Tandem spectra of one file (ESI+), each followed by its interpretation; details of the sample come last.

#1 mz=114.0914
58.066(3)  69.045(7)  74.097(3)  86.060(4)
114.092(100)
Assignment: Precursor loses C2H4 to 86.060. Fragment formulas: 86.060 C4H8NO+, 58.066 C3H8N+. Likely formula C6H11NO ([M+H]+, ion C6H12NO+). It comes off at 4.5 min.
Candidates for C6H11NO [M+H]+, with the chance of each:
  1-Ethyl-2-pyrrolidinone, CCN1CCCC1=O (28%)
  1-(azetidin-1-yl)propan-2-one, CC(=O)CN1CCC1 (4%)
  2-(azetidin-1-yl)propanal, CC(C=O)N1CCC1 (4%)
  something else (64%)

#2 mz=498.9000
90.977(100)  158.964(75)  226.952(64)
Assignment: Reads as salt cluster ion (C7H3O10F6Na6+). It comes off at 4.7 min.

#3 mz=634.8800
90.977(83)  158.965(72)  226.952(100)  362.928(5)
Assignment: Likely inorganic or metal-containing ion. It comes off at 4.2 min.

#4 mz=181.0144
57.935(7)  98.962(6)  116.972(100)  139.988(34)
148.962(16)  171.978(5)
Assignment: Likely inorganic or metal-containing ion. It comes off at 4.7 min.

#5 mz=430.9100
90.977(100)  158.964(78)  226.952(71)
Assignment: Likely inorganic or metal-containing ion. It comes off at 4.6 min.

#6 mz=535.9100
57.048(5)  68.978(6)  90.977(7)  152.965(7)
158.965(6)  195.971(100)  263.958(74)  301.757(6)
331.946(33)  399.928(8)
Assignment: Likely inorganic or metal-containing ion. It comes off at 4.8 min.

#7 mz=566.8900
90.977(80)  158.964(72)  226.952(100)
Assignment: Likely inorganic or metal-containing ion. It comes off at 4.2 min.

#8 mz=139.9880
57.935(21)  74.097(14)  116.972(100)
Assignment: Likely inorganic or metal-containing ion. It comes off at 4.6 min.

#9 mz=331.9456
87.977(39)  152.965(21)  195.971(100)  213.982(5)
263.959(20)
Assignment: Likely inorganic or metal-containing ion. It comes off at 4.2 min.

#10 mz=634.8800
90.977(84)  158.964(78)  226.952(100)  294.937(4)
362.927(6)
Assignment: Likely inorganic or metal-containing ion. It comes off at 4.7 min.

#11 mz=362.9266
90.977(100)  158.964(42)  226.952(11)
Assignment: Reads as salt cluster ion (C5H5O10Na6+). It comes off at 4.6 min.

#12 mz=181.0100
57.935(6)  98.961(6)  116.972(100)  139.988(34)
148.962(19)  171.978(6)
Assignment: Likely inorganic or metal-containing ion. It comes off at 4.2 min.

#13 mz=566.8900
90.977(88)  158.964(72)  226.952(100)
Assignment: Likely inorganic or metal-containing ion. It comes off at 4.7 min.

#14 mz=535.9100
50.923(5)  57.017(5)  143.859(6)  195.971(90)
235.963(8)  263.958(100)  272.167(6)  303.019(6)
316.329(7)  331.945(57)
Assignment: Likely inorganic or metal-containing ion. It comes off at 4.3 min.

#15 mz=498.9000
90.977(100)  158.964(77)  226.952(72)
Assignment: Reads as salt cluster ion (C7H3O10F6Na6+). It comes off at 4.2 min.

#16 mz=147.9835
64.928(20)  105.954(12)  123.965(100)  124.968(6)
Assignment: Likely inorganic or metal-containing ion. It comes off at 4.6 min.

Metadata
Instrument: Q Exactive
Study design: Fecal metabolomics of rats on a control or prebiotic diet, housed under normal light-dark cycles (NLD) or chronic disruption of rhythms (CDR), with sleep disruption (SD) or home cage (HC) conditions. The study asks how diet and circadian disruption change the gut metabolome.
Run details: run type: blank
Study: ONR Primary - Rat - fecal
MassIVE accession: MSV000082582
